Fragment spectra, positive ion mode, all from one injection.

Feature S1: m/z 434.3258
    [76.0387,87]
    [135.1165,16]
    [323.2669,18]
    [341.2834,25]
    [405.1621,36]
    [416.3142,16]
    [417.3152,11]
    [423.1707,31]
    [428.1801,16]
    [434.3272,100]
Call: Likely Glycolithocholic acid, CC(CCC(=O)NCC(=O)O)C1CCC2C3CCC4CC(O)CCC4(C)C3CCC12C or a close isomer (C26H43NO4, [M+H]+). Likely class: Steroids and steroid derivatives. Confidence 0.89. RT = 5.3 min.
Peak assignments: 434.3272: precursor; 416.3142: C26H42NO3+; 341.2834: C24H37O+; 135.1165: C10H15+; 76.0387: C2H6NO2+
Candidates for C26H43NO4 [M+H]+, with the chance of each: Glycolithocholic acid, CC(CCC(=O)NCC(=O)O)C1CCC2C3CCC4CC(O)CCC4(C)C3CCC12C 22%; CC(CCC(=O)O)C1CCC2C3CCC4CC(OC(=O)CN)CCC4(C)C3CCC12C 4%; other 74%

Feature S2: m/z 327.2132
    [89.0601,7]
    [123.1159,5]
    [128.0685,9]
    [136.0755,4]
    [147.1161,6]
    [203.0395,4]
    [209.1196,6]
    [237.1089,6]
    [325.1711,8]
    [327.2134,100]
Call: The ion is C16H32NaO5+. This ion alone may not settle the call. RT = 5.6 min

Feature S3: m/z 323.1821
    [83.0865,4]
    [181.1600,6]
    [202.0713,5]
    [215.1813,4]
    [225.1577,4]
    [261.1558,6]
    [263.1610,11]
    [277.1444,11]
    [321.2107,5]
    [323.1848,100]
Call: Losses from the precursor: C2H4O2 to 263.1610. RT = 5.2 min

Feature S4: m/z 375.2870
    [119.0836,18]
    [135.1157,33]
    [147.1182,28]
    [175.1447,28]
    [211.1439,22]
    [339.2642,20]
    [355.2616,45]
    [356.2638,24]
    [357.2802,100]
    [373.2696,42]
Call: Ion formula probably C24H39O3+. RT = 5.4 min

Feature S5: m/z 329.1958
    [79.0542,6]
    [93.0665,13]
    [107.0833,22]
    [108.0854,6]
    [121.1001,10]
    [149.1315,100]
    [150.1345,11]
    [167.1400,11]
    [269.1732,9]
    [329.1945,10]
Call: Likely formula C17H28O6 ([M+H]+, ion C17H29O6+). A better scan would help confirm this. Confidence 0.88. RT = 5.3 min.
Peak assignments: 329.1945: precursor; 269.1732: C15H25O4+; 149.1315: C11H17+; 121.1001: C9H13+; 79.0542: C6H7+

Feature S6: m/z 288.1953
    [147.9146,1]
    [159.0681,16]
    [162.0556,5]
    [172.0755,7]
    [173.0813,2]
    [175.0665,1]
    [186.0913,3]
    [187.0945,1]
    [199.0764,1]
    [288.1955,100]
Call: The ion is C18H26NO2+. A better scan would help confirm this. Confidence 0.95. RT = 5.4 min.
Peak assignments: 288.1955: precursor; 186.0913: C12H12NO+; 172.0755: C11H10NO+; 159.0681: C10H9NO+•

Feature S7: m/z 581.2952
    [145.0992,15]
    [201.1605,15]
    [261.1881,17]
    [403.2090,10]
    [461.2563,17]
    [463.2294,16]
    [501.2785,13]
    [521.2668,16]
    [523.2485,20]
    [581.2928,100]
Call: Ion formula probably C28H46NaO11+. A better scan would help confirm this. RT = 5.5 min

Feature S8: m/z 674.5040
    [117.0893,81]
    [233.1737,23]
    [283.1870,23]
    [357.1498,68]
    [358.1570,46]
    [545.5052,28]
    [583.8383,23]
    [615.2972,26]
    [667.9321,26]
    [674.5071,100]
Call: Ion formula probably C33H72NO12+. A better scan would help confirm this. Some main peaks are unassigned, so the spectrum may be mixed. RT = 5.3 min

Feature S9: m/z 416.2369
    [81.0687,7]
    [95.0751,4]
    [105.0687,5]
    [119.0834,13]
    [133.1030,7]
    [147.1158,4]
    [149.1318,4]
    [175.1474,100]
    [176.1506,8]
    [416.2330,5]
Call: Tentatively Cc1cc(C(C)(C)C)cc(C)c1CN1CCN(c2ccc(S(N)(=O)=O)cc2)CC1 (C23H33N3O2S, [M+H]+). Confidence 0.50. RT = 5.5 min.
Peak assignments: 416.2330: precursor; 175.1474: C13H19+; 149.1318: C11H17+; 105.0687: C8H9+; 81.0687: C6H9+
Candidates for C23H33N3O2S [M+H]+, with the chance of each: Cc1cc(C(C)(C)C)cc(C)c1CN1CCN(c2ccc(S(N)(=O)=O)cc2)CC1 50%; other 50%

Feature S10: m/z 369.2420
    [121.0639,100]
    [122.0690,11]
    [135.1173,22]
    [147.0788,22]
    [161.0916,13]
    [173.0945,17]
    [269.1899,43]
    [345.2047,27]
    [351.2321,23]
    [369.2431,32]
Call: The ion is C24H33O3+. A better scan would help confirm this. Confidence 0.95. RT = 5.5 min.
Peak assignments: 369.2431: precursor; 351.2321: C24H31O2+; 269.1899: C19H25O+; 173.0945: C12H13O+; 135.1173: C10H15+; 121.0639: C8H9O+

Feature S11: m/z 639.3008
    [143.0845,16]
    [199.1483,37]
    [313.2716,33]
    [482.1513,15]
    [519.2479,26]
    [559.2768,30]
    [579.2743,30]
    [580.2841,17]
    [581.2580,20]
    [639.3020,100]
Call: Fragments with one fitting formula: 143.0845 C11H11+. RT = 5.3 min

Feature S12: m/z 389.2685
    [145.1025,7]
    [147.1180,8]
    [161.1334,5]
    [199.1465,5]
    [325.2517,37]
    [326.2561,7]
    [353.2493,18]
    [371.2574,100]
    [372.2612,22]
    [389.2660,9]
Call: The ion is C24H37O4+. A better scan would help confirm this. Confidence 0.97. RT = 5.2 min.
Peak assignments: 389.2660: precursor; 371.2574: C24H35O3+; 325.2517: C23H33O+; 199.1465: C15H19+

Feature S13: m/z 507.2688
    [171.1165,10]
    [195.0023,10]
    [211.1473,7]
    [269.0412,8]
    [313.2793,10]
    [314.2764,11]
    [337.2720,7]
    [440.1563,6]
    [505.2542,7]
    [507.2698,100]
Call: The ion is C22H45NaO9P+. This ion alone may not settle the call. RT = 5.5 min

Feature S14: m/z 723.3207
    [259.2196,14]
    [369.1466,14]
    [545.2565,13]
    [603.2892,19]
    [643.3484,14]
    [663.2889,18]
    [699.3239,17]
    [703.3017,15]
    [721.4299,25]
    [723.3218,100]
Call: Ion formula probably C34H52NaO15+. A better scan would help confirm this. RT = 5.4 min

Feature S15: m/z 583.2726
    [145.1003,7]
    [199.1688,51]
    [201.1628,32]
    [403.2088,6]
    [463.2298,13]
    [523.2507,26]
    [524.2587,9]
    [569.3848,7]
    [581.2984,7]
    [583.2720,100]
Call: Ion formula probably C27H44NaO12+. Confidence 0.58. RT = 5.6 min.
Peak assignments: 583.2720: precursor; 523.2507: C25H40NaO10+; 403.2088: C21H32NaO6+; 201.1628: C15H21+; 199.1688: C12H23O2+; 145.1003: C11H13+

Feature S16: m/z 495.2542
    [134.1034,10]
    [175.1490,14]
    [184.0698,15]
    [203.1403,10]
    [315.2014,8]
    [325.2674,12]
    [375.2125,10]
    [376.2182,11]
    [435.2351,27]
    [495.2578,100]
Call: Unassigned. RT = 5.4 min

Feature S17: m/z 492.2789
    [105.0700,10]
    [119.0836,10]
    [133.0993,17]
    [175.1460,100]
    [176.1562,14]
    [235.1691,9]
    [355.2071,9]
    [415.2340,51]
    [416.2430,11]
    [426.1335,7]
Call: The ion is C23H42NO10+. A better scan would help confirm this. Some main peaks are unassigned, so the spectrum may be mixed. RT = 5.4 min

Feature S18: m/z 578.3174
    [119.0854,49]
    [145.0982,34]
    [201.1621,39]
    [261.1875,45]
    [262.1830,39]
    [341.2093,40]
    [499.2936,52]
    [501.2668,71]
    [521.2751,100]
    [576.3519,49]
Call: Ion formula probably C27H48NO12+. A better scan would help confirm this. RT = 5.5 min

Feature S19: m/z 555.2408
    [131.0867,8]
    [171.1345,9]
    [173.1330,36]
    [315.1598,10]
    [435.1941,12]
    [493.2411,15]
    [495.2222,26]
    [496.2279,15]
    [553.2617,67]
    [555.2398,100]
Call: Ion formula probably C25H40NaO12+. A better scan would help confirm this. RT = 5.1 min

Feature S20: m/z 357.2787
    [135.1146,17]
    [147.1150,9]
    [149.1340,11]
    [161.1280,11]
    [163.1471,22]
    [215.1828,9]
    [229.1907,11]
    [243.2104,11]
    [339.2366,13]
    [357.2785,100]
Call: The ion is C24H37O2+. RT = 5.4 min

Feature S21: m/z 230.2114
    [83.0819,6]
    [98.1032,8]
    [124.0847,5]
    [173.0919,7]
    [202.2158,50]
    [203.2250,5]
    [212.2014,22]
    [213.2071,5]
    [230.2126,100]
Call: Losses from the precursor: H2O to 212.2014, CO to 202.2158. Ranked ion formulas (unconfirmed): C13H28NO2+ (53% of fragment height). If right, neutral C13H27NO2, [M+H]+. If C13H28NO2+: fragment formulas: 212.2014 C13H26NO+, 202.2158 C12H28NO+. RT = 5.2 min

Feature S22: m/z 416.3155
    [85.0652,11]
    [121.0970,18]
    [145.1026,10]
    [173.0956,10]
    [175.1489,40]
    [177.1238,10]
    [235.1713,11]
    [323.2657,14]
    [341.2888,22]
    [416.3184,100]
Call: Fragments with one fitting formula: 85.0652 C5H9O+. RT = 5.3 min

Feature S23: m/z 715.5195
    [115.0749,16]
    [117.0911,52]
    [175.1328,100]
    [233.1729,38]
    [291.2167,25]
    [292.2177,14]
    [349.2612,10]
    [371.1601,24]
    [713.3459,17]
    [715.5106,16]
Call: Likely PPG (12), CC(O)COC(C)COC(C)COC(C)COC(C)COC(C)COC(C)COC(C)COC(C)COC(C)COC(C)COC(C)CO (C36H74O13, [M+H]+). Likely class: Organooxygen compounds. Confidence 0.82. RT = 5.6 min.
Peak assignments: 715.5106: precursor; 292.2177: C22H28+•; 291.2167: C15H31O5+; 233.1729: C12H25O4+; 175.1328: C9H19O3+; 117.0911: C6H13O2+; 115.0749: C6H11O2+
Candidates for C36H74O13 [M+H]+, with the chance of each: PPG (12), CC(O)COC(C)COC(C)COC(C)COC(C)COC(C)COC(C)COC(C)COC(C)COC(C)COC(C)COC(C)CO 82%; other 18%

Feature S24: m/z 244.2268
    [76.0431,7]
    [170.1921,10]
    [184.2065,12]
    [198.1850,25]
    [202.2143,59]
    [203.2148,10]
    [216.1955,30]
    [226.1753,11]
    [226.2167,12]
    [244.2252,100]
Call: Ion formula probably C14H30NO2+. A better scan would help confirm this. RT = 5.3 min

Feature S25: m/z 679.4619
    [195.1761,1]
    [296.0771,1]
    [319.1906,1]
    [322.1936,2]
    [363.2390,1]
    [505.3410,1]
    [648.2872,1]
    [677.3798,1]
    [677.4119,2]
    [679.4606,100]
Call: Ion formula probably C33H68NaO12+. This ion alone may not settle the call. RT = 5.3 min

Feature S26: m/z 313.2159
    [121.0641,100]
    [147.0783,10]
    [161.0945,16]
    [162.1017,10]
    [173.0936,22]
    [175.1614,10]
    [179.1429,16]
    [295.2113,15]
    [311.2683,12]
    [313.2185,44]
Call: Likely formula C21H28O2 ([M+H]+, ion C21H29O2+). Likely class: Steroids and steroid derivatives. Confidence 0.71. RT = 5.3 min.
Peak assignments: 313.2185: precursor; 179.1429: C12H19O+; 121.0641: C8H9O+
Candidates for C21H28O2 [M+H]+, with the chance of each: Delta(1)-progesterone, CC(=O)C1CCC2C3CCC4=CC(=O)C=CC4(C)C3CCC12C 25%; 18-hydroxypregna-1,4,20-trien-3-one, C=CC1CCC2C3CCC4=CC(=O)C=CC4(C)C3CCC12CO 15%; CCCC12CCC3C(CCC4=CC(=O)C=CC43C)C1CCC2=O 7%; CCC1C(=O)CC2C3CCC4=CC(=O)C=CC4(C)C3CCC12C (in silico) 3%; other 50%

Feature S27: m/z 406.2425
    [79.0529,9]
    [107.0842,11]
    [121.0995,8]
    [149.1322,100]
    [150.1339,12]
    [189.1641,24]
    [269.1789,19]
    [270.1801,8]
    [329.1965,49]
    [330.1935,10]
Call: Ion formula probably C19H36NO8+. A better scan would help confirm this. Confidence 0.86. RT = 5.2 min.
Peak assignments: 329.1965: C17H29O6+; 189.1641: C14H21+; 149.1322: C11H17+; 107.0842: C8H11+
Candidates for C19H32O8 [M+NH4]+, with the chance of each: icariside B5, CC1=CC(=O)CC(C)(C)C1(O)CCC(C)OC1OC(CO)C(O)C(O)C1O 6%; Rehmaionoside C, CC(=O)C=CC1(O)C(C)(C)CCCC1(C)OC1OC(CO)C(O)C(O)C1O 4%; other 90%

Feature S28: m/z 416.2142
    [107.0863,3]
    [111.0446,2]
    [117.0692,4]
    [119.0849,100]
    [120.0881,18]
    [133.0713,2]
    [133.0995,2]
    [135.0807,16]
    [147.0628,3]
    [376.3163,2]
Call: Fragments with one fitting formula: 135.0807 C9H11O+, 119.0849 C9H11+. RT = 5.2 min

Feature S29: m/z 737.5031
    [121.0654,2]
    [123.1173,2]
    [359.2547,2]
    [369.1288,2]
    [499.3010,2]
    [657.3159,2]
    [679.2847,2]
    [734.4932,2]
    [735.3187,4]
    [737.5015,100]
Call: Ion formula probably C36H74NaO13+. This ion alone may not settle the call. RT = 5.6 min

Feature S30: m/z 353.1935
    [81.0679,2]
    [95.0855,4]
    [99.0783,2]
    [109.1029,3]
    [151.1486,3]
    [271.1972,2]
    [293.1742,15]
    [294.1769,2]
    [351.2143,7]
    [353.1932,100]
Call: Ion formula probably C17H30NaO6+. A better scan would help confirm this. Confidence 0.88. RT = 5.6 min.
Peak assignments: 353.1932: precursor; 293.1742: C17H25O4+; 151.1486: C11H19+; 95.0855: C7H11+

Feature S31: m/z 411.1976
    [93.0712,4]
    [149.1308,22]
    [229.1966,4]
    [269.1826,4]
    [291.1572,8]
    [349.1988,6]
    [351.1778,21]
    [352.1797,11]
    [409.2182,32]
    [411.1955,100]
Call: The ion is C19H32NaO8+. A better scan would help confirm this. RT = 5.2 min

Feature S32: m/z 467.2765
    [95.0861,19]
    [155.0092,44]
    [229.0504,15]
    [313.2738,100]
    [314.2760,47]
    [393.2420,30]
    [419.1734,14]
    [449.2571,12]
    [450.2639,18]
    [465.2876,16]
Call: Ion formula probably C22H44O8P+. Likely class: Glycerophospholipids. Confidence 0.75. RT = 5.5 min.
Peak assignments: 313.2738: C19H37O3+; 155.0092: C3H8O5P+; 95.0861: C7H11+

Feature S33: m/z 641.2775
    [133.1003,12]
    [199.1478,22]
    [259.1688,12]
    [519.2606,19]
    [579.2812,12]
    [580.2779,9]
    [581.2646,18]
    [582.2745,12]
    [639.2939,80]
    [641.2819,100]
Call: Fragments with one fitting formula: 133.1003 C10H13+. RT = 5.3 min

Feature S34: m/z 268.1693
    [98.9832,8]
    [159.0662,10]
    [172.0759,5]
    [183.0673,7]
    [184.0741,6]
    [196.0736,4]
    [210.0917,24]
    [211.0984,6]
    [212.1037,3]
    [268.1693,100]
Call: Ion formula probably C18H22NO+. A better scan would help confirm this. Confidence 0.83. RT = 5.2 min.
Peak assignments: 268.1693: precursor; 211.0984: C14H13NO+•; 210.0917: C14H12NO+; 184.0741: C12H10NO+; 183.0673: C12H9NO+•; 172.0759: C11H10NO+
Candidates for C18H21NO [M+H]+, with the chance of each: CCCC(C)=C1CC1c1[nH]c2ccccc2c(=O)c1C 13%; CCCCC=C1CC1c1[nH]c2ccccc2c(=O)c1C 8%; 2,4-di(propan-2-yl)dibenzofuran-3-amine, CC(C)c1cc2c(oc3ccccc32)c(C(C)C)c1N 4%; other 75%

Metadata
Source: Homo sapiens
Mass spectrometer: maXis impact HD
Material: stool (fecal swab)
Extract: 90% ethanol-water
Method: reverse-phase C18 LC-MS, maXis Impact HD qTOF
Dataset: American Gut Phase 1 - Metabolomics
Keywords: human, stool, fecal, metabolome
